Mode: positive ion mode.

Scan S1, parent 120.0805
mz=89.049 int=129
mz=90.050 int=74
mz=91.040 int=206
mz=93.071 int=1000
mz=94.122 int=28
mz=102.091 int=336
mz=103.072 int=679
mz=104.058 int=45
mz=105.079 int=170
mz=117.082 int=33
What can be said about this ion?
Best ion formula, uncertain: C8H10N+. A better scan would help confirm this. Much of the strong signal is not assigned to this ion. It comes off at 7.9 min.

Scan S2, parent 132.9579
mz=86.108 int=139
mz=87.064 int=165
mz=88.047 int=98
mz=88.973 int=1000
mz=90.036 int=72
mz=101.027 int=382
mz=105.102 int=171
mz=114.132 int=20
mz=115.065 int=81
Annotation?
Likely inorganic or metal-containing ion. A better scan would help confirm this. Estimated probability 0.67. It comes off at 7.9 min.

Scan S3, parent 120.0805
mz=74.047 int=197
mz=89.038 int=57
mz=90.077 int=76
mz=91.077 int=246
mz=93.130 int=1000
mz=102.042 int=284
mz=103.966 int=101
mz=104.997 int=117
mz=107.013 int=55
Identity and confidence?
Best ion formula, uncertain: C8H10N+. A better scan would help confirm this. Much of the strong signal is not assigned to this ion. It comes off at 8.3 min.

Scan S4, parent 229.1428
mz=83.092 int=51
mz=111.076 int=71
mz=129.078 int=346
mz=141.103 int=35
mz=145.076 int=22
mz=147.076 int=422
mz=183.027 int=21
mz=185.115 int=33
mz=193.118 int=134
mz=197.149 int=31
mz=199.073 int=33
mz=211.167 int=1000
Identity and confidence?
Best ion formula, uncertain: C12H21O4+. A better scan would help confirm this. Much of the strong signal is not assigned to this ion. It comes off at 8.4 min.

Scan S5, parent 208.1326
mz=103.121 int=136
mz=107.096 int=44
mz=131.049 int=1000 C9H7O+ loss of C3H11NO
mz=149.044 int=414
What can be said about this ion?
Best ion formula, uncertain: C12H18NO2+. A better scan would help confirm this. Estimated probability 0.74. It comes off at 8.4 min.

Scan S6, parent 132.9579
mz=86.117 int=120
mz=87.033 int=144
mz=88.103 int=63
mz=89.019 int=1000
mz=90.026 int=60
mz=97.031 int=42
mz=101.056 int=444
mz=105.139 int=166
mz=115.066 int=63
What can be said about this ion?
Likely inorganic or metal-containing ion. A better scan would help confirm this. Estimated probability 0.62. It comes off at 8.5 min.

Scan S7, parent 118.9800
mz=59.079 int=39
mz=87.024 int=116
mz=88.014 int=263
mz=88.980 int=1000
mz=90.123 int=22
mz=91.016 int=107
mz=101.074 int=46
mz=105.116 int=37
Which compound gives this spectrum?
Likely inorganic or metal-containing ion. A better scan would help confirm this. Estimated probability 0.78. It comes off at 8.5 min.

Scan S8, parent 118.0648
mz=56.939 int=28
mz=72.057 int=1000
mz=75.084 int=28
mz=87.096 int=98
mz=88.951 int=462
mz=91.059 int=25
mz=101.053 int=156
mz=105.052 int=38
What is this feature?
Best ion formula, uncertain: C8H8N+. A better scan would help confirm this. It comes off at 8.9 min.

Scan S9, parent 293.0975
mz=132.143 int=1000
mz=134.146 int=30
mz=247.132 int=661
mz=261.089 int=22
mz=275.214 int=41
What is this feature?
Best ion formula, uncertain: C10H17N2O8+. This ion alone may not settle the call. Much of the strong signal is not assigned to this ion. It comes off at 9.0 min.

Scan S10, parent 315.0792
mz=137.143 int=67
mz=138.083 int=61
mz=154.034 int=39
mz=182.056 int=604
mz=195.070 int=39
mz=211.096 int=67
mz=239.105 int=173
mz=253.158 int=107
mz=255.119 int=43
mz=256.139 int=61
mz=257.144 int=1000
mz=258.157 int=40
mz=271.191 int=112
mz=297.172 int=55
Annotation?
Best ion formula, uncertain: C10H16N2NaO8+. A better scan would help confirm this. Much of the strong signal is not assigned to this ion. It comes off at 9.2 min.

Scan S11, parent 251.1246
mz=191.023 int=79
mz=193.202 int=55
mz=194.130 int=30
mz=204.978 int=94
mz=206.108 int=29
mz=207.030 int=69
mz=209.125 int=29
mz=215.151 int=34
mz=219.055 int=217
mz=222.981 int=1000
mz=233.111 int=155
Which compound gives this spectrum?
Composition C12H20NaO4+; not identified further. This ion alone may not settle the call. Much of the strong signal is not assigned to this ion. It comes off at 9.2 min.

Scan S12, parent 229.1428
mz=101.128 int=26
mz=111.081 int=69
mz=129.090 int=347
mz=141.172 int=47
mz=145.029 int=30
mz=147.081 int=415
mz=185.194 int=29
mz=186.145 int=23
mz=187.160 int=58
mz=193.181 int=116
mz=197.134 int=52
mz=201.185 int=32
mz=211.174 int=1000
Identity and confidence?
Best ion formula, uncertain: C12H21O4+. A better scan would help confirm this. Much of the strong signal is not assigned to this ion. It comes off at 9.2 min.

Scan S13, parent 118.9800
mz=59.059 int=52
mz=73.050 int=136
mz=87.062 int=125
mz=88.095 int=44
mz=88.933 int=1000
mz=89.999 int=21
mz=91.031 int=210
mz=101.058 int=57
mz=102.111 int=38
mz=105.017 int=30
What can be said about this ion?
Likely inorganic or metal-containing ion. A better scan would help confirm this. Estimated probability 0.78. It comes off at 9.3 min.

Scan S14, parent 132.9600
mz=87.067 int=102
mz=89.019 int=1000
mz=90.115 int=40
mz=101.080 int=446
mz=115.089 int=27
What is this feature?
Likely inorganic or metal-containing ion. A better scan would help confirm this. Estimated probability 0.78. It comes off at 9.5 min.

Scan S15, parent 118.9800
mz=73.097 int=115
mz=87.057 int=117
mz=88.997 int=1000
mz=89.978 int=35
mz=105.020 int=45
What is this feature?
Likely inorganic or metal-containing ion. A better scan would help confirm this. Estimated probability 0.78. It comes off at 9.6 min.

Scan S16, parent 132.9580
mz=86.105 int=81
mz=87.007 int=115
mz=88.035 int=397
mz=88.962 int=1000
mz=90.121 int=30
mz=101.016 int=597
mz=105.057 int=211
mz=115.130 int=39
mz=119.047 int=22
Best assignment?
Likely inorganic or metal-containing ion. A better scan would help confirm this. Estimated probability 0.72. It comes off at 9.7 min.

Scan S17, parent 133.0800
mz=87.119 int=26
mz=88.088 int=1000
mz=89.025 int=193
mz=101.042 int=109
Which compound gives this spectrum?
Best ion formula, uncertain: C5H13N2S+. A better scan would help confirm this. Much of the strong signal is not assigned to this ion. It comes off at 9.7 min.

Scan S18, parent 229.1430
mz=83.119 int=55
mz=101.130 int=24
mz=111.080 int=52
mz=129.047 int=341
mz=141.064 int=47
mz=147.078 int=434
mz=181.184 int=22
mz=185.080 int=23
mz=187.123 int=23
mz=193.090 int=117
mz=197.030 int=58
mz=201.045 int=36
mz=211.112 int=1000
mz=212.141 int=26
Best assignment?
Best ion formula, uncertain: C12H21O4+. A better scan would help confirm this. Much of the strong signal is not assigned to this ion. It comes off at 9.8 min.

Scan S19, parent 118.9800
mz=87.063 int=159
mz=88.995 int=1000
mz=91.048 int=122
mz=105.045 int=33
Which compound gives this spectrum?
Likely inorganic or metal-containing ion. A better scan would help confirm this. Estimated probability 0.78. It comes off at 10.0 min.

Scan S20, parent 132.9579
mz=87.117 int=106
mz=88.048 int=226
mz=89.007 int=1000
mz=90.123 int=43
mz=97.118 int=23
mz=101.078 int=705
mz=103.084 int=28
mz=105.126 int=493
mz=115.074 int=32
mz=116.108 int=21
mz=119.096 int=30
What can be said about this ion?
Likely inorganic or metal-containing ion. A better scan would help confirm this. Estimated probability 0.56. It comes off at 10.1 min.

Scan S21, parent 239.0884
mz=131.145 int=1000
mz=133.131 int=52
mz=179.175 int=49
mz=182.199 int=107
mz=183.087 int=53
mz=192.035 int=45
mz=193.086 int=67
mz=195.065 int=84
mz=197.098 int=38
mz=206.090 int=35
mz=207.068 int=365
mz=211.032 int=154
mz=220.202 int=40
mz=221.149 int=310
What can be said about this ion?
Likely siloxane background ion. A better scan would help confirm this. Estimated probability 0.86. It comes off at 10.1 min.

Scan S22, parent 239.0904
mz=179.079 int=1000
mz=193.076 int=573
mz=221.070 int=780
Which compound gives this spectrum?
Best ion formula, uncertain: C12H15O5+. A better scan would help confirm this. Much of the strong signal is not assigned to this ion. It comes off at 10.3 min.

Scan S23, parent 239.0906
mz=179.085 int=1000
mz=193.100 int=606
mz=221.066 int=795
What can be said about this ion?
Best ion formula, uncertain: C12H15O5+. A better scan would help confirm this. Much of the strong signal is not assigned to this ion. It comes off at 10.3 min.

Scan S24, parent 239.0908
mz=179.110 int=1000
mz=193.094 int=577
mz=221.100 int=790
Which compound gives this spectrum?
Best ion formula, uncertain: C12H15O5+. A better scan would help confirm this. Much of the strong signal is not assigned to this ion. It comes off at 10.3 min.

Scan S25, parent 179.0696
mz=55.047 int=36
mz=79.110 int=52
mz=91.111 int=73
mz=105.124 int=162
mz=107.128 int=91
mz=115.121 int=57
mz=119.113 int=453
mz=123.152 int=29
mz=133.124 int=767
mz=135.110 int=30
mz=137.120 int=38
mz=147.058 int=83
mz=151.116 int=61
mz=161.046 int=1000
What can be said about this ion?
Best ion formula, uncertain: C10H11O3+. A better scan would help confirm this. Much of the strong signal is not assigned to this ion. It comes off at 10.3 min.

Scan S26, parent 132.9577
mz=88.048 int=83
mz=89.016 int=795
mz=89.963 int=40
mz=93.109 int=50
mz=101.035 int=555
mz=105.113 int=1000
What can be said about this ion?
Likely inorganic or metal-containing ion. A better scan would help confirm this. Estimated probability 0.69. It comes off at 10.5 min.

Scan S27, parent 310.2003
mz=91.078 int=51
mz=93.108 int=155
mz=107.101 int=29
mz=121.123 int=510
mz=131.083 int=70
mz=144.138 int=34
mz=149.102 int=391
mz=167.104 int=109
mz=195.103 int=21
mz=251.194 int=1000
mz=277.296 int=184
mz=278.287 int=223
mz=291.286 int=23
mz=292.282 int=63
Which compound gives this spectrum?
Composition C15H29NNaO4+; not identified further. This ion alone may not settle the call. Much of the strong signal is not assigned to this ion. It comes off at 10.5 min.

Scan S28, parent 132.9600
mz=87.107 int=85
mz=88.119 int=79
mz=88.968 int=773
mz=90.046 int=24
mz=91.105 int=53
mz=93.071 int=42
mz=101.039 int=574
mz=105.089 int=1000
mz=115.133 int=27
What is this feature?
Likely inorganic or metal-containing ion. A better scan would help confirm this. Estimated probability 0.78. It comes off at 10.5 min.

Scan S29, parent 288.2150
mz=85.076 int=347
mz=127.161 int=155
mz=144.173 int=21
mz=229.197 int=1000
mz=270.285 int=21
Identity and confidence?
Best ion formula, uncertain: C15H30NO4+. A better scan would help confirm this. Much of the strong signal is not assigned to this ion. It comes off at 10.5 min.

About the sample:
Organism: Homo sapiens
Instrument: LTQ Orbitrap Velos (Thermo Scientific)
Study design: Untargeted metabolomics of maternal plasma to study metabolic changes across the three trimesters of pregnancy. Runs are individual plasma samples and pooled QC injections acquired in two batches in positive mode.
Run details: material: maternal plasma
Title: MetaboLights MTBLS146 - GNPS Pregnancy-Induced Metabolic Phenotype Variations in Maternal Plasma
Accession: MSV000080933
